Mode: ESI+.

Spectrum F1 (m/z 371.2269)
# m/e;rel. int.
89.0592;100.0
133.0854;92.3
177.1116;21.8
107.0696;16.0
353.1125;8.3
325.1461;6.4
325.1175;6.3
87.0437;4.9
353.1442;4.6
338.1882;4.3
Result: Ion formula probably C16H35O9+. A better scan would help confirm this. tR 203 s.
Peak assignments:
- 177.1116: C8H17O4+
- 133.0854: C6H13O3+
- 107.0696: C4H11O3+
- 89.0592: C4H9O2+
- 87.0437: C4H7O2+

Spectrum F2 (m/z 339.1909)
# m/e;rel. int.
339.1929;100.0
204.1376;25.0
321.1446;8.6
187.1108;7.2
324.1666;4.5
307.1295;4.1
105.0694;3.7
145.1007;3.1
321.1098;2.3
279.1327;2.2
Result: By mass alone: 145.1007 C11H13+, 105.0694 C8H9+. No confident formula. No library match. tR 204 s.

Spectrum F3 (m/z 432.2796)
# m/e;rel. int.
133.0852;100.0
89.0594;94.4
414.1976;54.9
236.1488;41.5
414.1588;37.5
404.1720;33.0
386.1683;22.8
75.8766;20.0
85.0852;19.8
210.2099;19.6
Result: Ion formula probably C18H42NO10+. tR 214 s.

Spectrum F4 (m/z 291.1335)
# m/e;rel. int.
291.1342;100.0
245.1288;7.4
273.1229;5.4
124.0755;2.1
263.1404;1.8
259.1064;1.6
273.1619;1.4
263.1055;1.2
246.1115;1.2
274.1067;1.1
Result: Ion formula C15H19N2O4+; adduct and structure open. tR 221 s.

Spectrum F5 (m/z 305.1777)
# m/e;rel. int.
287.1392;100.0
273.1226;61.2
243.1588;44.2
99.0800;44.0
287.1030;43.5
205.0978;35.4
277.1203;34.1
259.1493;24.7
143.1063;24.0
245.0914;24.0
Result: By mass alone: 143.1063 C8H15O2+, 99.0800 C6H11O+. No confident formula. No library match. tR 222 s.

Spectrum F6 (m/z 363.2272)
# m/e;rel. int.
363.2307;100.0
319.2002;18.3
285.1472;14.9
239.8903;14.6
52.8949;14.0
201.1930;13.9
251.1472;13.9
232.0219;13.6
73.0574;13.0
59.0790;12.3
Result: Ion formula probably C20H31N2O4+. tR 225 s.

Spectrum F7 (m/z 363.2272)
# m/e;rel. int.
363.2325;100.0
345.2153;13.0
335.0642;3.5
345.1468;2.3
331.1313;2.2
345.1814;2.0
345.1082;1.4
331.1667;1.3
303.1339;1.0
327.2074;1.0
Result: Precursor loses H2O to 345.2153. Ranked ion formulas (unconfirmed): C20H31N2O4+ 0.64. The first would be C20H30N2O4 as [M+H]+. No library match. tR 243 s.

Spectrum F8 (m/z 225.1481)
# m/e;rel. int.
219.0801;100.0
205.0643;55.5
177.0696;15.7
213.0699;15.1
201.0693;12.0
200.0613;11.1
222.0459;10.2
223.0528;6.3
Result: Ion formula probably C13H21O3+. The call may need more than this one scan. tR 289 s.

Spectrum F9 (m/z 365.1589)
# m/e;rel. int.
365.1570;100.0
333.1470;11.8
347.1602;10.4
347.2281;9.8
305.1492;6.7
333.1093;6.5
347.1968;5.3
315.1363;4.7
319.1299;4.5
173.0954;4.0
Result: Reads as metal adduct ion. A better scan would help confirm this. tR 291 s.

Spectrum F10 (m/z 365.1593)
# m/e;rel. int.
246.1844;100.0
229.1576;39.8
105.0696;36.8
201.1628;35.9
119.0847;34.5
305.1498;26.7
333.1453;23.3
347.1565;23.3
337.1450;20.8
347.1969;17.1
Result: By mass alone: 119.0847 C9H11+, 105.0696 C8H9+. No confident formula. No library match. tR 302 s.

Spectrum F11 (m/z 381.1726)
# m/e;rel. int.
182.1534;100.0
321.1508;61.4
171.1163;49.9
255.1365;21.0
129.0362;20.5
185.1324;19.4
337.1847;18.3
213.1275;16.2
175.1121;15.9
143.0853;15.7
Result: Precursor loses C2H4O2 to 321.1508. By mass alone: 171.1163 C13H15+, 143.0853 C11H11+. No confident formula. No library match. tR 305 s.

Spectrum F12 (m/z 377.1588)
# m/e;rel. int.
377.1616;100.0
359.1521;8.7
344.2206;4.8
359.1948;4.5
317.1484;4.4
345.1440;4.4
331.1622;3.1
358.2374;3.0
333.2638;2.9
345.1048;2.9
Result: Ion formula probably C20H25O7+. tR 307 s.

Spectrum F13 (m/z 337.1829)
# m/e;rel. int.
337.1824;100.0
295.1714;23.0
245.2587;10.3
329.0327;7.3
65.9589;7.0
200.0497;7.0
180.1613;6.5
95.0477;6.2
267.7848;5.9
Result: Ion formula probably C19H29O3S+. A better scan would help confirm this. tR 315 s.

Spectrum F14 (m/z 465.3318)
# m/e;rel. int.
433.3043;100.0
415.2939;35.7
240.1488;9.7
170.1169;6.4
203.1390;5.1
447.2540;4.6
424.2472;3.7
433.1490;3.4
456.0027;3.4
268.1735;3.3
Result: Precursor loses CH4O to 433.3043. By mass alone: 170.1169 C9H16NO2+. Ranked ion formulas (unconfirmed): C26H45N2O5+ 0.30. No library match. tR 321 s.

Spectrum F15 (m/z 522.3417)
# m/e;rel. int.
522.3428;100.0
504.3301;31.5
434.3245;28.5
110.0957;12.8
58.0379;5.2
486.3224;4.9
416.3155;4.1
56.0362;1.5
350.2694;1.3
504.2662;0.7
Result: Ion formula probably C29H48NO7+. tR 359 s.
Peak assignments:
- 522.3428: C29H48NO7+ (precursor)
- 504.3301: C29H46NO6+ (loss of H2O)
- 434.3245: C26H44NO4+ (loss of C3H4O3)
- 416.3155: C26H42NO3+
- 110.0957: C7H12N+

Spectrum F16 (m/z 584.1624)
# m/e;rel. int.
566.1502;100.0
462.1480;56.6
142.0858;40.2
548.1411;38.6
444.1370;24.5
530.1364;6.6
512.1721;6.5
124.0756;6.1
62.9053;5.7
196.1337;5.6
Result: Precursor loses H2O to 566.1502, 2 H2O to 548.1411. By mass alone: 142.0858 C7H12NO2+, 124.0756 C7H10NO+. No confident formula. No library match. tR 362 s.

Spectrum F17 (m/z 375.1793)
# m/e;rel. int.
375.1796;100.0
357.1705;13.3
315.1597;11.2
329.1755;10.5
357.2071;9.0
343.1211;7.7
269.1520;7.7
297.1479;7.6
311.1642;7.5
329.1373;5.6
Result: Likely formula C21H26O6 ([M+H]+, ion C21H27O6+). A better scan would help confirm this. tR 375 s.
Peak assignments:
- 375.1796: C21H27O6+ (precursor)
- 329.1373: C19H21O5+ (loss of C2H6O)
- 311.1642: C20H23O3+ (loss of CH2O2 + H2O)
- 297.1479: C19H21O3+ (loss of C2H6O3)
- 269.1520: C18H21O2+

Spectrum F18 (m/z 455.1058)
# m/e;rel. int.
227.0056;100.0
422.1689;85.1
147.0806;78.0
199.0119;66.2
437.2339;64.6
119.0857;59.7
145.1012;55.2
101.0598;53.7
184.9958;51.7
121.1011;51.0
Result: By mass alone: 145.1012 C11H13+, 121.1011 C9H13+, 119.0857 C9H11+, 101.0598 C5H9O2+. No confident formula. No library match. tR 385 s.

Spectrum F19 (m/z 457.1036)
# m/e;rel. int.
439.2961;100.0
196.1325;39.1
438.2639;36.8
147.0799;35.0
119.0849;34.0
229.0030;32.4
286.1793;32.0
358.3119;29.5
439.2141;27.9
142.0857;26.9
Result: By mass alone: 142.0857 C7H12NO2+, 119.0849 C9H11+. No confident formula. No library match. tR 385 s.

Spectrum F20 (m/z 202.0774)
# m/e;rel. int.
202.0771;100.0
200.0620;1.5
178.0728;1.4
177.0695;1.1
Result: Reads as calcium adduct ion (CaC10H14N2+). tR 386 s.

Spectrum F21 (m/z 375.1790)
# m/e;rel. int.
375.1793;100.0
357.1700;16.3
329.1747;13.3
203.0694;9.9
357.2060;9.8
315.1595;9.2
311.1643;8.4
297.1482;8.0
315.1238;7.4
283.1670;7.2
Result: Likely formula C21H26O6 ([M+H]+, ion C21H27O6+). tR 400 s.
Peak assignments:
- 375.1793: C21H27O6+ (precursor)
- 329.1747: C20H25O4+ (loss of CH2O2)
- 297.1482: C19H21O3+ (loss of C2H6O3)
- 283.1670: C19H23O2+ (loss of C2H4O4)
- 203.0694: C12H11O3+

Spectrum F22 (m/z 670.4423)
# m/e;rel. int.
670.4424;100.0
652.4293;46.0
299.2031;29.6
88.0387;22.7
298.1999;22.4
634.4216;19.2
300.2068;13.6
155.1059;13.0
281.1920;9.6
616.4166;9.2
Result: Ion formula probably C36H62NO10+. The selected precursor is its M+2 isotope peak. tR 403 s.

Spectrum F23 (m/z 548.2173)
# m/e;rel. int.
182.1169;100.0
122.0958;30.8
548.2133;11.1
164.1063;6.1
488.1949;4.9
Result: Ranked ion formulas (unconfirmed): C20H38NO16+ 0.77; C24H40NO9P2+ 0.12. Under C20H38NO16+: fragment formulas: 488.1949 C18H34NO14+, 182.1169 C10H16NO2+, 164.1063 C10H14NO+, 122.0958 C8H12N+. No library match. tR 409 s.

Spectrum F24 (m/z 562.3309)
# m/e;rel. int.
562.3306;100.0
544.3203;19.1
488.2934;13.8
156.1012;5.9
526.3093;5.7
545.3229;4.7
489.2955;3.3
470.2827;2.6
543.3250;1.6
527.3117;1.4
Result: Precursor loses H2O to 544.3203, 2 H2O to 526.3093. By mass alone: 156.1012 C8H14NO2+. No confident formula. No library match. tR 410 s.

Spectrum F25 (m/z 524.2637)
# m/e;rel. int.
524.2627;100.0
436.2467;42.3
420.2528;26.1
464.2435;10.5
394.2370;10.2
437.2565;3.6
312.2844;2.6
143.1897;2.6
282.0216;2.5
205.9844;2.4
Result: Ion formula probably C30H38NO7+. A better scan would help confirm this. tR 417 s.
Peak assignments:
- 524.2627: C30H38NO7+ (precursor)
- 436.2467: C27H34NO4+ (loss of C3H4O3)
- 420.2528: C27H34NO3+
- 394.2370: C25H32NO3+

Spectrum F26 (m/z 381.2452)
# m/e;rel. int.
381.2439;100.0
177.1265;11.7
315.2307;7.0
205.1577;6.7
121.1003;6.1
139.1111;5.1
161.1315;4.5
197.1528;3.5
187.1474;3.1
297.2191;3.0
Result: Ranked ion formulas (unconfirmed): C22H37O3S+ 0.74. Under C22H37O3S+: fragments: 315.2307 C21H31O2+, 297.2191 C21H29O+, 205.1577 C14H21O+, 197.1528 C12H21O2+, 187.1474 C14H19+, 177.1265 C12H17O+, 161.1315 C12H17+, 139.1111 C9H15O+, 121.1003 C9H13+. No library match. tR 424 s.

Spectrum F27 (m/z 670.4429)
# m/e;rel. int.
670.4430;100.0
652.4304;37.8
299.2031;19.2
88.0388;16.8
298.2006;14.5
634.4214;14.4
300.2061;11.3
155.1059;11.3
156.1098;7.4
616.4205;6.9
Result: Ion formula probably C36H62NO10+. The selected precursor is its M+2 isotope peak. tR 436 s.

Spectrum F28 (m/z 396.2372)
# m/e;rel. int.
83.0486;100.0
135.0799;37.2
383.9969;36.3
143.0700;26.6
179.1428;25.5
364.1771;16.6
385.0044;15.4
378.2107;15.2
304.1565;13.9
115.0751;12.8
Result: Ion formula probably C21H34NO6+. tR 444 s.
Peak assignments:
- 179.1428: C12H19O+
- 143.0700: C7H11O3+
- 135.0799: C9H11O+
- 115.0751: C6H11O2+
- 83.0486: C5H7O+

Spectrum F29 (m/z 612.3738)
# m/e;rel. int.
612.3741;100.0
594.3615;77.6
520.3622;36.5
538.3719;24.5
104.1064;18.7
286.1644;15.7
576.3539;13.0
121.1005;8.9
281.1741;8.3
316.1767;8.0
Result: Ion formula probably C32H54NO10+. A better scan would help confirm this. tR 446 s.
Peak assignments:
- 612.3741: C32H54NO10+ (precursor)
- 594.3615: C32H52NO9+ (loss of H2O)
- 538.3719: C30H52NO7+ (loss of C2H2O3)
- 520.3622: C30H50NO6+ (loss of C2H4O4)
- 286.1644: C14H24NO5+
- 281.1741: C16H25O4+
- 121.1005: C9H13+
- 104.1064: C5H14NO+

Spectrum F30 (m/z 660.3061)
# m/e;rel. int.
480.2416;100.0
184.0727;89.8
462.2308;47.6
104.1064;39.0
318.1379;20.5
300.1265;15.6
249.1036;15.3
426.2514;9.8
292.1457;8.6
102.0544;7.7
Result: Precursor loses C6H12O6 to 480.2416. By mass alone: 104.1064 C5H14NO+, 102.0544 C4H8NO2+. Often a marker: 104.1064 (choline); isomers are possible. No confident formula. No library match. tR 459 s.

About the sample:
Source given for the study: environmental samples
Mass spectrometer: LTQ Orbitrap Elite
Study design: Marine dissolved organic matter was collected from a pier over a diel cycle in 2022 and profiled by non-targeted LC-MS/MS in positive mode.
Extract: PPL solid-phase extraction
Material: seawater dissolved organic matter
Setting: coastal pier, diel sampling
Method: positive mode DDA LC-MS/MS, LTQ Orbitrap Elite
Study: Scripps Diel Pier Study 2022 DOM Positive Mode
